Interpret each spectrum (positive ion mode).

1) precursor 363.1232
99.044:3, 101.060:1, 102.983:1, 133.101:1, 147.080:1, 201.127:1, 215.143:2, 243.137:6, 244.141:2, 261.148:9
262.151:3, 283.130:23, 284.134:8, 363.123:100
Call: Likely formula C17H24O5S ([M+Na]+, ion C17H24NaO5S+). This ion alone may not settle the call. Retention 264 s.
Peaks: 99.044 C5H7O2+; 102.983 CH4NaO2S+; 133.101 C10H13+; 215.143 C15H19O+ loss of C2H5NaO4S; 243.137 C16H19O2+ loss of CH5NaO3S; 261.148 C16H21O3+ loss of CH3NaO2S; 283.130 C16H20NaO3+ loss of CH4O2S; 363.123 precursor

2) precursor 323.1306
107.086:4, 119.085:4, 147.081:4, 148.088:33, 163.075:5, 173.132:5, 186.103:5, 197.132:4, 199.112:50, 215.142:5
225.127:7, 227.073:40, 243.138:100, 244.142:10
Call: Formula candidates: C17H23O4S+ 0.29. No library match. Retention 265 s.

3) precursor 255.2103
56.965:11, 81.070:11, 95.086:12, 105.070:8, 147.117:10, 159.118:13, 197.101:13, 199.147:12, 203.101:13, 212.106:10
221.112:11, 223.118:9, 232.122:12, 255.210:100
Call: Best ion formula, uncertain: C19H27+. This scan alone may not settle the call. Retention 266 s.
Peaks: 81.070 C6H9+ loss of C13H18; 95.086 C7H11+ loss of C12H16; 105.070 C8H9+ loss of C11H18; 147.117 C11H15+ loss of C8H12; 159.118 C12H15+ loss of C7H12; 199.147 C15H19+ loss of C4H8; 255.210 precursor

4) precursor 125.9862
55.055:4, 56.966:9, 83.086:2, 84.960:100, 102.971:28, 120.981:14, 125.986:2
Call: Likely calcium adduct ion: CaC3H4NO2+. Retention 267 s.

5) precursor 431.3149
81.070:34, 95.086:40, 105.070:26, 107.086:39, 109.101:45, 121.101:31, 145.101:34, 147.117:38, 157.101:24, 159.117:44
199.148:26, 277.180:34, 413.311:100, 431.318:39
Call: Ion formula C27H43O4+; adduct and structure open. Likely class: Steroids and steroid derivatives. Retention 268 s.
Peaks: 81.070 C6H9+; 95.086 C7H11+; 105.070 C8H9+; 107.086 C8H11+; 109.101 C8H13+; 121.101 C9H13+; 145.101 C11H13+; 147.117 C11H15+; 157.101 C12H13+; 159.117 C12H15+; 199.148 C15H19+; 277.180 C17H25O3+ loss of C10H18O; 431.318 precursor

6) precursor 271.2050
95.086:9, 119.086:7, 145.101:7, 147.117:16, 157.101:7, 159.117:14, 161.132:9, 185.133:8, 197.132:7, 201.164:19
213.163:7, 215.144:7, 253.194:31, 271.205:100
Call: Ion formula C19H27O+; adduct and structure open. Likely class: Steroids and steroid derivatives. Retention 268 s.
Candidates for C19H26O [M+H]+, with the chance of each: CC12CCC3C(C=CC4=CCCCC43C)C1CCC2=O, p=0.26; CC12CCC=C1C1=C(CC2)C2(C)CCC(=O)CC2CC1 (in silico), p=0.03; other, p=0.71
Peaks: 95.086 C7H11+ loss of C12H16O; 119.086 C9H11+ loss of C10H16O; 145.101 C11H13+ loss of C8H14O; 147.117 C11H15+ loss of C8H12O; 157.101 C12H13+ loss of C7H14O; 159.117 C12H15+ loss of C7H12O; 161.132 C12H17+ loss of C7H10O; 185.133 C14H17+ loss of C5H10O; 197.132 C15H17+ loss of C4H10O; 201.164 C15H21+ loss of C4H6O; 215.144 C15H19O+ loss of C4H8; 271.205 precursor

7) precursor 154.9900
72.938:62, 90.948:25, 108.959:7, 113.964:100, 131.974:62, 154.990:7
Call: Likely inorganic or metal-containing ion. Retention 269 s.

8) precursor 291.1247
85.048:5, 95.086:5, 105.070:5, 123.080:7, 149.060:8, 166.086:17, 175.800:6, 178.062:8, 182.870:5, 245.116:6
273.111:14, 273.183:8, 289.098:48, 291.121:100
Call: Small ions: 123.080 C8H11O+, 105.070 C8H9+. No confident formula. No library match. Retention 270 s.

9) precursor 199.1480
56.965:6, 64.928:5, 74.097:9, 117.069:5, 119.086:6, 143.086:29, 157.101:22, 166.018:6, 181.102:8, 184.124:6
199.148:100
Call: Ion formula C15H19+; adduct and structure open. This scan alone may not settle the call. Retention 271 s.
Peaks: 117.069 C9H9+ loss of C6H10; 119.086 C9H11+ loss of C6H8; 143.086 C11H11+ loss of C4H8; 157.101 C12H13+ loss of C3H6; 184.124 C14H16+•; 199.148 precursor

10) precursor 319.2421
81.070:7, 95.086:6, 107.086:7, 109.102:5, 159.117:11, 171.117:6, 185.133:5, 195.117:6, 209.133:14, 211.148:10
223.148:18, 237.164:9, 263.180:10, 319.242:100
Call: Best ion formula, uncertain: C24H31+. Retention 272 s.
Peaks: 81.070 C6H9+; 95.086 C7H11+; 107.086 C8H11+; 109.102 C8H13+; 159.117 C12H15+ loss of C12H16; 171.117 C13H15+ loss of C11H16; 185.133 C14H17+ loss of C10H14; 195.117 C15H15+ loss of C9H16; 209.133 C16H17+ loss of C8H14; 211.148 C16H19+ loss of C8H12; 223.148 C17H19+ loss of C7H12; 237.164 C18H21+ loss of C6H10; 263.180 C20H23+ loss of C4H8; 319.242 precursor

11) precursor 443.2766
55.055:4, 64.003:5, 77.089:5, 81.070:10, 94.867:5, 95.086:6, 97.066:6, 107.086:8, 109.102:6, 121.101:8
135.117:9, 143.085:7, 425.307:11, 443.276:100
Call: Best ion formula, uncertain: C25H40NaO5+. This scan alone may not settle the call. Retention 273 s.
Peaks: 55.055 C4H7+; 81.070 C6H9+; 95.086 C7H11+; 97.066 C6H9O+; 107.086 C8H11+; 109.102 C8H13+; 121.101 C9H13+; 135.117 C10H15+; 143.085 C11H11+; 443.276 precursor

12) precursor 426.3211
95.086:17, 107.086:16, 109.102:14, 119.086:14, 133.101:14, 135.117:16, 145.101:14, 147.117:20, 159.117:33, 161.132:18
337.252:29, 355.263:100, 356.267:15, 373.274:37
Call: Likely Muricholic acid, CC(CCC(=O)O)C1CCC2C3C(O)C(O)C4CC(O)CCC4(C)C3CCC12C (C24H40O5, [M+NH4]+). Likely class: Steroids and steroid derivatives. Retention 273 s.
Candidates for C24H40O5 [M+NH4]+, with the chance of each: Muricholic acid, CC(CCC(=O)O)C1CCC2C3C(O)C(O)C4CC(O)CCC4(C)C3CCC12C, p=0.72; CC(CCC(=O)O)C1CCC2C3C(O)CC4CC(O)CCC4(C)C3C(O)CC12C, p=0.05; other, p=0.23
Peaks: 95.086 C7H11+; 107.086 C8H11+; 109.102 C8H13+; 119.086 C9H11+; 133.101 C10H13+; 135.117 C10H15+; 145.101 C11H13+; 147.117 C11H15+; 159.117 C12H15+; 161.132 C12H17+; 337.252 C24H33O+ loss of H11NO4; 355.263 C24H35O2+ loss of H9NO3; 373.274 C24H37O3+ loss of 2 H2O + NH3

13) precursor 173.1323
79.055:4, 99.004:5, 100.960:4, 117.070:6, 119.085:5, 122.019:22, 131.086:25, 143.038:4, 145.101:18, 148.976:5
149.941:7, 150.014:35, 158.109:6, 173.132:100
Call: Ion formula C13H17+; adduct and structure open. This scan alone may not settle the call. Retention 274 s.

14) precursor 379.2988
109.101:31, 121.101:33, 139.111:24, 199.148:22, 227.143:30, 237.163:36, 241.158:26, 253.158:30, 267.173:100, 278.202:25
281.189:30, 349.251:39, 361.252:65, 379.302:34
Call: Best ion formula, uncertain: C27H39O+. Likely class: Steroids and steroid derivatives. This scan alone may not settle the call. Retention 275 s.
Peaks: 109.101 C8H13+; 121.101 C9H13+; 139.111 C9H15O+; 199.148 C15H19+ loss of C12H20O; 227.143 C16H19O+ loss of C11H20; 241.158 C17H21O+ loss of C10H18; 253.158 C18H21O+ loss of C9H18; 281.189 C20H25O+ loss of C7H14; 379.302 precursor

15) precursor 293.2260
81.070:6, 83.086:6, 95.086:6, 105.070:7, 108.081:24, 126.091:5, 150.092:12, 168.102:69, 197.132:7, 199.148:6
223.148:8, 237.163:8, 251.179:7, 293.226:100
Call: Best ion formula, uncertain: C22H29+. This ion alone may not settle the call. Much of the strong signal is not assigned to this ion. Retention 276 s.

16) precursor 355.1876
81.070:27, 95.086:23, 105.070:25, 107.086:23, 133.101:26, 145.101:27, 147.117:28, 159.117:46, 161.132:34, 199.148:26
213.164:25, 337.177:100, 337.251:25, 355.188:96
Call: Likely formula C20H28O4 ([M+Na]+, ion C20H28NaO4+). Retention 277 s.
Peaks: 81.070 C6H9+; 95.086 C7H11+; 105.070 C8H9+; 107.086 C8H11+; 133.101 C10H13+; 145.101 C11H13+; 147.117 C11H15+; 159.117 C12H15+ loss of C8H13NaO4; 161.132 C12H17+ loss of C8H11NaO4; 199.148 C15H19+ loss of C5H9NaO4; 213.164 C16H21+ loss of C4H7NaO4; 337.177 C20H26NaO3+ loss of H2O; 355.188 precursor

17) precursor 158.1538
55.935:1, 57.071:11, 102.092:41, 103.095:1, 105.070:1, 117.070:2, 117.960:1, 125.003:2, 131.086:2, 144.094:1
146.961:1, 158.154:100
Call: Likely formula C9H19NO ([M+H]+, ion C9H20NO+). This scan alone may not settle the call. Retention 277 s.
Peaks: 57.071 C4H9+ loss of C5H11NO; 102.092 C5H12NO+ loss of C4H8; 158.154 precursor

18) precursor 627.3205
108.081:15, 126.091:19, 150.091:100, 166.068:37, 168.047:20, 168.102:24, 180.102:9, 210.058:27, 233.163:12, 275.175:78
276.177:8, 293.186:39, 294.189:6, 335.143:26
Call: Likely formula C33H46N4O6S ([M+H]+, ion C33H47N4O6S+). Retention 278 s.
Peaks: 108.081 C7H10N+; 126.091 C7H12NO+; 150.091 C9H12NO+; 166.068 C9H12NS+; 168.047 C8H10NOS+; 168.102 C9H14NO2+; 180.102 C10H14NO2+; 210.058 C10H12NO2S+; 275.175 C16H23N2O2+; 293.186 C16H25N2O3+

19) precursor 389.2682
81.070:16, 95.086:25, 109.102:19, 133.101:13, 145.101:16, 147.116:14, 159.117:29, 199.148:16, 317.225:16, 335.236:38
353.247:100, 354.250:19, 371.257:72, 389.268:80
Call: Ion formula C24H37O4+; adduct and structure open. Likely class: Steroids and steroid derivatives. This scan alone may not settle the call. Retention 278 s.
Candidates for C24H36O4 [M+H]+, with the chance of each: 7alpha-hydroxy-3-oxochol-4-en-24-oate, CC(CCC(=O)O)C1CCC2C3C(O)CC4=CC(=O)CCC4(C)C3CCC12C, p=0.06; 3beta-Hydroxy-11-oxo-5beta-chol-8-en-24-oic Acid, CC(CCC(=O)O)C1CCC2C3=C(C(=O)CC21C)C1(C)CCC(O)CC1CC3, p=0.05; 3,6-Diketocholanic acid, CC(CCC(=O)O)C1CCC2C3CC(=O)C4CC(=O)CCC4(C)C3CCC12C, p=0.04; 3,12-Diketocholanic acid, CC(CCC(=O)O)C1CCC2C3CCC4CC(=O)CCC4(C)C3CC(=O)C12C, p=0.03; other, p=0.82
Peaks: 81.070 C6H9+; 95.086 C7H11+; 109.102 C8H13+; 133.101 C10H13+; 145.101 C11H13+; 147.116 C11H15+; 159.117 C12H15+; 199.148 C15H19+ loss of C9H18O4; 353.247 C24H33O2+ loss of 2 H2O; 389.268 precursor

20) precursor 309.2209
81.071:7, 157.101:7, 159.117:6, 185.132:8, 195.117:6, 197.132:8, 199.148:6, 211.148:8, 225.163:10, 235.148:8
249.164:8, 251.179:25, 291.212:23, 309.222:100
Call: Ion formula C22H29O+; adduct and structure open. Retention 281 s.
Peaks: 81.071 C6H9+; 157.101 C12H13+ loss of C10H16O; 159.117 C12H15+ loss of C10H14O; 185.132 C14H17+ loss of C8H12O; 195.117 C15H15+ loss of C7H14O; 197.132 C15H17+ loss of C7H12O; 199.148 C15H19+ loss of C7H10O; 211.148 C16H19+ loss of C6H10O; 225.163 C17H21+ loss of C5H8O; 235.148 C18H19+ loss of C4H10O; 249.164 C19H21+ loss of C3H8O; 291.212 C22H27+ loss of H2O; 309.222 precursor

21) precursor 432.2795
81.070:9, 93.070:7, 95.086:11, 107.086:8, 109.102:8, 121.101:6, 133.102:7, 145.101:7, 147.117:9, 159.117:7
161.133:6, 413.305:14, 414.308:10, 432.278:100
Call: Likely formula C24H40O5 ([M+Na]+, ion C24H40NaO5+). What was isolated is the M+1 isotope of that ion. Retention 281 s.

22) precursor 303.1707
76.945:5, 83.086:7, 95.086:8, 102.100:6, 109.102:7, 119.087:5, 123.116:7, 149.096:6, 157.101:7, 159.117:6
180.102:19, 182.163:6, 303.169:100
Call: Likely formula C17H22N2O3 ([M+H]+, ion C17H23N2O3+). This scan alone may not settle the call. Retention 282 s.
Candidates for C17H22N2O3 [M+H]+, with the chance of each: CCC1=C(C)C(=O)NC1=Cc1[nH]c(C)c(CCC(=O)O)c1C, p=0.11; other, p=0.89
Peaks: 83.086 C6H11+; 95.086 C7H11+; 109.102 C8H13+ loss of C9H10N2O3; 123.116 C9H15+ loss of C8H8N2O3; 149.096 C10H13O+ loss of C7H10N2O2; 157.101 C12H13+ loss of C5H10N2O3; 159.117 C12H15+ loss of C5H8N2O3; 180.102 C10H14NO2+ loss of C7H9NO; 303.169 precursor

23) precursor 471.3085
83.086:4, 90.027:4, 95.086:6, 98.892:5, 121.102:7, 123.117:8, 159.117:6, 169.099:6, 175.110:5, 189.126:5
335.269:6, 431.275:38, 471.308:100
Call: Small ions: 159.117 C12H15+, 123.117 C9H15+, 95.086 C7H11+, 83.086 C6H11+. No confident formula. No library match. Retention 283 s.

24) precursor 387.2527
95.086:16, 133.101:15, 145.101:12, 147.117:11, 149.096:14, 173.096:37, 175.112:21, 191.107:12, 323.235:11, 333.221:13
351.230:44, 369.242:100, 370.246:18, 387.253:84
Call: Likely formula C24H34O4 ([M+H]+, ion C24H35O4+). Likely class: Steroids and steroid derivatives. Retention 286 s.
Peaks: 95.086 C7H11+; 133.101 C10H13+; 145.101 C11H13+; 147.117 C11H15+; 149.096 C10H13O+; 173.096 C12H13O+; 175.112 C12H15O+; 191.107 C12H15O2+ loss of C12H20O2; 333.221 C24H29O+ loss of 3 H2O; 369.242 C24H33O3+ loss of H2O; 387.253 precursor

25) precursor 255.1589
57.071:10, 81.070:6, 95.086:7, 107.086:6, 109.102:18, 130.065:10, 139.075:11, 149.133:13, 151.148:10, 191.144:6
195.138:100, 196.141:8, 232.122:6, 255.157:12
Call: Likely formula C14H22O4 ([M+H]+, ion C14H23O4+). This scan alone may not settle the call. Retention 286 s.
Peaks: 57.071 C4H9+ loss of C10H14O4; 81.070 C6H9+ loss of C8H14O4; 95.086 C7H11+ loss of C7H12O4; 107.086 C8H11+ loss of C6H12O4; 109.102 C8H13+ loss of C6H10O4; 139.075 C8H11O2+ loss of C6H12O2; 149.133 C11H17+ loss of C3H6O4; 151.148 C11H19+ loss of C3H4O4; 191.144 C13H19O+ loss of CH2O2 + H2O; 195.138 C12H19O2+ loss of C2H4O2; 255.157 precursor

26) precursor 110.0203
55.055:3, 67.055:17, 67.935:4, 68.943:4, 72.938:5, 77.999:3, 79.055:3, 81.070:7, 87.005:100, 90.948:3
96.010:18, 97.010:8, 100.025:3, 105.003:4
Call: Likely magnesium adduct ion: MgC2H4N3O+. This scan alone may not settle the call. Retention 288 s.

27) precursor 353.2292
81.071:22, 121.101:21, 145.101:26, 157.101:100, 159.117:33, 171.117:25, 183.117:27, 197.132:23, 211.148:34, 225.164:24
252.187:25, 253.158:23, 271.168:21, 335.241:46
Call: Small ions: 171.117 C13H15+, 159.117 C12H15+, 157.101 C12H13+, 145.101 C11H13+, 121.101 C9H13+. No confident formula. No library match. Retention 291 s.

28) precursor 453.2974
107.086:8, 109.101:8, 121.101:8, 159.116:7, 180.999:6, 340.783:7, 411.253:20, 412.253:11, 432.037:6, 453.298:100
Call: Best ion formula, uncertain: C27H42NaO4+. This scan alone may not settle the call. Retention 292 s.

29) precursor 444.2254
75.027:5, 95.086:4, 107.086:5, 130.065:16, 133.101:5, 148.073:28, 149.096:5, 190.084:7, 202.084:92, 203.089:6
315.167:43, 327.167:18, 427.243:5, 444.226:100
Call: Best ion formula, uncertain: C25H31N3NaO3+. Retention 293 s.
Peaks: 95.086 C7H11+; 107.086 C8H11+; 130.065 C9H8N+; 133.101 C10H13+; 148.073 C7H11NNaO+; 149.096 C10H13O+; 190.084 C9H13NNaO2+; 202.084 C10H13NNaO2+; 315.167 C16H24N2NaO3+ loss of C9H7N; 444.226 precursor

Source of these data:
Species: Rattus norvegicus
MS platform: Q Exactive
This injection: extract: methanol-water methanol-water (1:1); latitude and longitude as deposited: 42.06 N, 87.67 W; material: feces; strain: Sprague Dawley; sleep: sleep deprivation; treatment: control diet; time: time point 3; method: C18 reverse phase, positive mode, Q Exactive
Study: ONR Primary - Stool and Plasma
Accession: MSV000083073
